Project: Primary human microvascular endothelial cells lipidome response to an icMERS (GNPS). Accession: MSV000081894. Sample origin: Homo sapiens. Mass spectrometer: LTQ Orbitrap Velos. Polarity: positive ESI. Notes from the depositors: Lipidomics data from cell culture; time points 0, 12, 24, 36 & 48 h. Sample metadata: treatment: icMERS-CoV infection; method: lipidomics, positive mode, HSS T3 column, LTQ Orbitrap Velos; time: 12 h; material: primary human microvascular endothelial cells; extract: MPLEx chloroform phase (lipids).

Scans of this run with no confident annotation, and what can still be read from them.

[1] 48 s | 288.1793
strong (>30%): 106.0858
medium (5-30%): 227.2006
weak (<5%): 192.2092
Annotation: Ion C14H26NO5+, likely [M+H]+ of C14H25NO5; structure open.
Fragment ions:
- 106.0858 = C4H12NO2+ (C10H14O3 lost)

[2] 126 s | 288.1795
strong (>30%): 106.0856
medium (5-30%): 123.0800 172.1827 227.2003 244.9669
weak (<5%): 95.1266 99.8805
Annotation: The ion is C14H26NO5+. This scan alone may not settle the call.
Fragment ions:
- 123.0800 = C8H11O+ (C6H15NO4 lost)
- 106.0856 = C4H12NO2+ (C10H14O3 lost)

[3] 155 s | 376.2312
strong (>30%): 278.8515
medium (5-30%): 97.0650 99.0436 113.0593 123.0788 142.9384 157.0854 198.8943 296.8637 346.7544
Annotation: Best ion formula, uncertain: C18H34NO7+. The call may need more than this one scan.

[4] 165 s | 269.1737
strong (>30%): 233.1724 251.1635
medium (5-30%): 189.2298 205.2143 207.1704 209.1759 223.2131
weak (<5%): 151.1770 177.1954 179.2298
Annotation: Best ion formula, uncertain: C15H25O4+.
Fragment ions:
- 251.1635 = C15H23O3+ (H2O lost)

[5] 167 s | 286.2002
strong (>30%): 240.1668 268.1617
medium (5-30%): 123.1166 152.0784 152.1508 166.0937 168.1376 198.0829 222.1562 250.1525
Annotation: Best ion formula, uncertain: C15H28NO4+. This scan alone may not settle the call. Some main peaks are unassigned, so the spectrum may be mixed.

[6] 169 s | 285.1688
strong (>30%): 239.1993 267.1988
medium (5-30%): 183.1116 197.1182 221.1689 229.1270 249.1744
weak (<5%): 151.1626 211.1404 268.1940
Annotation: The ion is C15H25O5+. This scan alone may not settle the call. Some main peaks are unassigned, so the spectrum may be mixed.

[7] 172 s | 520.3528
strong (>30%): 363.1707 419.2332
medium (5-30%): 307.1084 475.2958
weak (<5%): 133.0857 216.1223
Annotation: Ion C30H51NO4P+, likely [M+NH4]+ of C30H47O4P; structure open.
Candidates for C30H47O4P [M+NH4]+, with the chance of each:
- bis(2,4-ditert-butylphenyl) ethyl phosphate, CCOP(=O)(Oc1ccc(C(C)(C)C)cc1C(C)(C)C)Oc1ccc(C(C)(C)C)cc1C(C)(C)C (0.43)
- not listed (0.57)
Fragment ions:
- 475.2958 = C28H44O4P+ (C2H7N lost)
- 419.2332 = C24H36O4P+ (C6H15N lost)
- 363.1707 = C20H28O4P+ (C10H23N lost)
- 307.1084 = C16H20O4P+

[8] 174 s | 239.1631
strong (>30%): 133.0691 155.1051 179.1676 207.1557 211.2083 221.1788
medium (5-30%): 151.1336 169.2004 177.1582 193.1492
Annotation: The ion is C14H23O3+. This scan alone may not settle the call. Some main peaks are unassigned, so the spectrum may be mixed.

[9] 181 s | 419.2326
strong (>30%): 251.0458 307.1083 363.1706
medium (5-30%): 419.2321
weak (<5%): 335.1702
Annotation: Tentatively CC(C)(C)c1ccc(OP(=O)(O)Oc2ccccc2C(C)(C)C)c(C(C)(C)C)c1 or a related isomer (C24H35O4P, [M+H]+). Likely class: Organic phosphoric acids and derivatives.
Candidates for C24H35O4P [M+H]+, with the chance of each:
- CC(C)(C)c1ccc(OP(=O)(O)Oc2ccccc2C(C)(C)C)c(C(C)(C)C)c1 (0.20)
- CC(C)(C)c1ccc(OP(=O)(O)Oc2ccc(C(C)(C)C)cc2C(C)(C)C)cc1 (in silico) (0.05)
- not listed (0.75)
Fragment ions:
- 419.2321 = C24H36O4P+ (precursor)
- 363.1706 = C20H28O4P+ (C4H8 lost)
- 307.1083 = C16H20O4P+ (C8H16 lost)
- 251.0458 = C12H12O4P+ (C12H24 lost)

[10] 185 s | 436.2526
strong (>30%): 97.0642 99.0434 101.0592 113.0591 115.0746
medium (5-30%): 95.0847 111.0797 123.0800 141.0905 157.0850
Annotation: Best ion formula, uncertain: C20H38NO9+. Another ion of the same compound would help confirm this.
Fragment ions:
- 157.0850 = C8H13O3+
- 141.0905 = C8H13O2+
- 123.0800 = C8H11O+
- 115.0746 = C6H11O2+
- 113.0591 = C6H9O2+
- 111.0797 = C7H11O+
- 101.0592 = C5H9O2+
- 99.0434 = C5H7O2+
- 97.0642 = C6H9O+
- 95.0847 = C7H11+

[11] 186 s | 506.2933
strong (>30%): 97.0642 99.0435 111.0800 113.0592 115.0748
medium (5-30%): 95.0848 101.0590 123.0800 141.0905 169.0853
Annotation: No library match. Ranked ion formulas (unconfirmed): C24H44NO10+ (score 0.71, explains 100%). The first would be C24H40O10 as [M+NH4]+. If C24H44NO10+: peaks explained: 169.0853 C9H13O3+, 141.0905 C8H13O2+, 123.0800 C8H11O+, 115.0748 C6H11O2+, 113.0592 C6H9O2+, 111.0800 C7H11O+, 101.0590 C5H9O2+, 99.0435 C5H7O2+, 97.0642 C6H9O+, 95.0848 C7H11+.

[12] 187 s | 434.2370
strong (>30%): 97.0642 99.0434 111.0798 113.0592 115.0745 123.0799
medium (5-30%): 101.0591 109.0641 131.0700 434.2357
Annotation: Best ion formula, uncertain: C20H36NO9+.
Fragment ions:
- 434.2357 = C20H36NO9+ (precursor)
- 131.0700 = C6H11O3+
- 123.0799 = C8H11O+
- 115.0745 = C6H11O2+
- 113.0592 = C6H9O2+
- 111.0798 = C7H11O+
- 109.0641 = C7H9O+
- 101.0591 = C5H9O2+
- 99.0434 = C5H7O2+
- 97.0642 = C6H9O+

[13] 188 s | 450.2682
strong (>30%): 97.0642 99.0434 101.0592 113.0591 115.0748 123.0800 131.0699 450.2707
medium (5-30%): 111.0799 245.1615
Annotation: Best ion formula, uncertain: C21H40NO9+.
Fragment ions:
- 450.2707 = C21H40NO9+ (precursor)
- 131.0699 = C6H11O3+
- 123.0800 = C8H11O+
- 115.0748 = C6H11O2+
- 113.0591 = C6H9O2+
- 111.0799 = C7H11O+
- 101.0592 = C5H9O2+
- 99.0434 = C5H7O2+
- 97.0642 = C6H9O+

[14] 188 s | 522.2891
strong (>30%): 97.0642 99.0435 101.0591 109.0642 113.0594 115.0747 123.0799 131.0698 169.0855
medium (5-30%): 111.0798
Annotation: Ion C24H44NO11+, likely [M+NH4]+ of C24H40O11; structure open.
Fragment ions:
- 169.0855 = C9H13O3+
- 131.0698 = C6H11O3+
- 123.0799 = C8H11O+
- 115.0747 = C6H11O2+
- 113.0594 = C6H9O2+
- 111.0798 = C7H11O+
- 109.0642 = C7H9O+
- 101.0591 = C5H9O2+
- 99.0435 = C5H7O2+
- 97.0642 = C6H9O+

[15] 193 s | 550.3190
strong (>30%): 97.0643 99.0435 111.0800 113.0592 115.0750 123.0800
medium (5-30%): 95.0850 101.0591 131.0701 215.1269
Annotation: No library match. Ranked ion formulas (unconfirmed): C26H48NO11+ (score 0.72, explains 100%). The first would be C26H44O11 as [M+NH4]+. If C26H48NO11+: fragment formulas: 215.1269 C11H19O4+, 131.0701 C6H11O3+, 123.0800 C8H11O+, 115.0750 C6H11O2+, 113.0592 C6H9O2+, 111.0800 C7H11O+, 101.0591 C5H9O2+, 99.0435 C5H7O2+, 97.0643 C6H9O+, 95.0850 C7H11+.

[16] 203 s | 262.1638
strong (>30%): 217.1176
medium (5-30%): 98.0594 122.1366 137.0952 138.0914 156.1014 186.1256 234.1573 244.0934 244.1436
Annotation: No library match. No formula scored well. By mass alone: 156.1014 C8H14NO2+.

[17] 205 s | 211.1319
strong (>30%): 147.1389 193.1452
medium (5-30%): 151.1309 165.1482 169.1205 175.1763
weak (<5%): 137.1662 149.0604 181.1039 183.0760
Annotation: The ion is C12H19O3+. This scan alone may not settle the call. Some main peaks are unassigned, so the spectrum may be mixed.

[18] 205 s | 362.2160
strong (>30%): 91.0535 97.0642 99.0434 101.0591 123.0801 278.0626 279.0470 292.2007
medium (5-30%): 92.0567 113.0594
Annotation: Ion C17H32NO7+, likely [M+NH4]+ of C17H28O7; structure open. This scan alone may not settle the call.
Fragment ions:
- 123.0801 = C8H11O+
- 113.0594 = C6H9O2+
- 101.0591 = C5H9O2+
- 99.0434 = C5H7O2+
- 97.0642 = C6H9O+
- 91.0535 = C7H7+

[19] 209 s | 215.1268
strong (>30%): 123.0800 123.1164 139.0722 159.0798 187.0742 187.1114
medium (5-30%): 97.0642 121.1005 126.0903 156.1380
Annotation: Best ion formula, uncertain: C11H19O4+. The call may need more than this one scan.

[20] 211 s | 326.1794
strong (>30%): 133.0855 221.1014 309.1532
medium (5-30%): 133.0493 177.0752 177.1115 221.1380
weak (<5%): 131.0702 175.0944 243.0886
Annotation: Tentatively 1,3,6,9,12,15,18-heptaoxacycloicosan-2-one, O=C1OCCOCCOCCOCCOCCOCCO1 or a related isomer (C13H24O8, [M+NH4]+).
Candidates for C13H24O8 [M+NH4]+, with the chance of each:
- 1,3,6,9,12,15,18-heptaoxacycloicosan-2-one, O=C1OCCOCCOCCOCCOCCOCCO1 (0.45)
- 1,4,7,10,13,16-hexaoxacyclooctadecane-2-carboxylic acid, O=C(O)C1COCCOCCOCCOCCOCCO1 (0.05)
- not listed (0.50)
Fragment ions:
- 309.1532 = C13H25O8+ (NH3 lost)
- 221.1380 = C10H21O5+ (C3H7NO3 lost)
- 221.1014 = C9H17O6+ (C4H11NO2 lost)
- 177.1115 = C8H17O4+ (C5H11NO4 lost)
- 177.0752 = C7H13O5+ (C6H15NO3 lost)
- 133.0855 = C6H13O3+ (C7H15NO5 lost)
- 133.0493 = C5H9O4+ (C8H19NO4 lost)

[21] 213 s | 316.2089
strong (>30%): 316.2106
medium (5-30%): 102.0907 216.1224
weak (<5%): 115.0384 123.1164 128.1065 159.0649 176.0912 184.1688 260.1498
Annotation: Tentatively COC(=O)CCC(=O)OCCN1C(C)(C)CC(O)CC1(C)C or a related isomer (C16H29NO5, [M+H]+). Likely class: Fatty Acyls.
Candidates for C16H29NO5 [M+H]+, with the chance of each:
- COC(=O)CCC(=O)OCCN1C(C)(C)CC(O)CC1(C)C (0.37)
- C=C(CC(=O)OC)OOCCN1C(C)(C)CC(O)CC1(C)C (0.07)
- COC(=O)CCC(=O)OCCN1C(C)(C)CCC(O)C1(C)C (0.05)
- not listed (0.51)
Fragment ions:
- 316.2106 = C16H30NO5+ (precursor)
- 216.1224 = C10H18NO4+ (C6H12O lost)
- 184.1688 = C11H22NO+ (C5H8O4 lost)
- 176.0912 = C7H14NO4+ (C9H16O lost)
- 159.0649 = C7H11O4+ (C9H19NO lost)
- 123.1164 = C9H15+ (C7H15NO5 lost)
- 102.0907 = C5H12NO+

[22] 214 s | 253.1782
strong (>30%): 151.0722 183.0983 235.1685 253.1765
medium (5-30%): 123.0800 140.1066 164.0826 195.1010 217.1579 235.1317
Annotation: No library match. No formula scored well. Precursor loses H2O to 235.1685, 2 H2O to 217.1579.

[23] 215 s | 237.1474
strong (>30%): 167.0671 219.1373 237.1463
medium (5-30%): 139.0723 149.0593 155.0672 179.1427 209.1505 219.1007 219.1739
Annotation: Ion C14H21O3+, likely [M+H]+ of C14H20O3; structure open.

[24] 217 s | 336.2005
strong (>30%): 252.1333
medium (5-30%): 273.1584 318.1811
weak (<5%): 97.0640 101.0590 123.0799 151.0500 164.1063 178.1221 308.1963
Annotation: Best ion formula, uncertain: C15H30NO7+. The call may need more than this one scan.
Fragment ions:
- 252.1333 = C14H20O4+•

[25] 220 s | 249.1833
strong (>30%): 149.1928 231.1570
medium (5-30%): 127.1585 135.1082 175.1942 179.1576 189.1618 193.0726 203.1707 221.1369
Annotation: The ion is C16H25O2+. This scan alone may not settle the call. Some main peaks are unassigned, so the spectrum may be mixed.

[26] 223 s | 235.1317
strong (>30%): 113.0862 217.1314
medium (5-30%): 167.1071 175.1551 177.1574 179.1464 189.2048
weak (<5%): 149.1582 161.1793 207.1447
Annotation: The ion is C14H19O3+. This scan alone may not settle the call. Some main peaks are unassigned, so the spectrum may be mixed.

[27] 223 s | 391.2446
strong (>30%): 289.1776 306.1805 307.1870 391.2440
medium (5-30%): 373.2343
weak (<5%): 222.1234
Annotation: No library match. Ranked ion formulas (unconfirmed): C21H36NaO5+ (score 0.18, explains 100%).

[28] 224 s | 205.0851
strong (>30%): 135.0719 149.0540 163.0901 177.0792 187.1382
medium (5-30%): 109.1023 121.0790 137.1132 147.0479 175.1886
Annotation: Best ion formula, uncertain: C12H13O3+. This scan alone may not settle the call. Some main peaks are unassigned, so the spectrum may be mixed.

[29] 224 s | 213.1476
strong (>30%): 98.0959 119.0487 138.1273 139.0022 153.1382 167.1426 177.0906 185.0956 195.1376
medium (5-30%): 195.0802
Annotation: Ion C12H21O3+, likely [M+H]+ of C12H20O3; structure open.

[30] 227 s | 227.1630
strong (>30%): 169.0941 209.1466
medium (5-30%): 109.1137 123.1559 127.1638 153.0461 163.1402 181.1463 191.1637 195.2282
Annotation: Best ion formula, uncertain: C13H23O3+. Some main peaks are unassigned, so the spectrum may be mixed.

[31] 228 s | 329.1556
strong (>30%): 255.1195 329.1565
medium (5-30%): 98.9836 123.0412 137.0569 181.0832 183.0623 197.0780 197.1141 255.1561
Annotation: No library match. Ranked ion formulas (unconfirmed): C14H26NaO7+ (score 0.10, explains 90%). Precursor loses C2H2O3 to 255.1561, C5H8O4 to 197.1141.

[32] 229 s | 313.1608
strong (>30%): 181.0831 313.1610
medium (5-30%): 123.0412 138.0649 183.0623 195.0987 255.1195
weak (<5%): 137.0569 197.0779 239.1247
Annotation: Ion C14H26NaO6+, likely [M+Na]+ of C14H26O6; structure open.
Fragment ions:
- 313.1610 = C14H26NaO6+ (precursor)
- 255.1195 = C11H20NaO5+ (C3H6O lost)
- 239.1247 = C11H20NaO4+ (C3H6O2 lost)
- 197.0779 = C8H14NaO4+ (C6H12O2 lost)
- 195.0987 = C9H16NaO3+ (C5H10O3 lost)
- 183.0623 = C7H12NaO4+ (C7H14O2 lost)
- 181.0831 = C8H14NaO3+ (C6H12O3 lost)
- 137.0569 = C6H10NaO2+ (C8H16O4 lost)
- 123.0412 = C5H8NaO2+ (C9H18O4 lost)

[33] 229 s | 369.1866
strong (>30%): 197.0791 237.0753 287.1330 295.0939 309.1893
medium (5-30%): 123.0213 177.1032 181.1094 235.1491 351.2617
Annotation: Best ion formula, uncertain: C17H30NaO7+. This scan alone may not settle the call. Some main peaks are unassigned, so the spectrum may be mixed.

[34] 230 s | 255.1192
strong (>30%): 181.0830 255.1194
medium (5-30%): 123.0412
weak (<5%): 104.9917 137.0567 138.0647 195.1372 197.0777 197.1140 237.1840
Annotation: Best ion formula, uncertain: C11H20NaO5+.
Fragment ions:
- 255.1194 = C11H20NaO5+ (precursor)
- 197.1140 = C9H18NaO3+ (C2H2O2 lost)
- 197.0777 = C8H14NaO4+ (C3H6O lost)
- 181.0830 = C8H14NaO3+ (C3H6O2 lost)
- 137.0567 = C6H10NaO2+ (C5H10O3 lost)
- 123.0412 = C5H8NaO2+ (C6H12O3 lost)
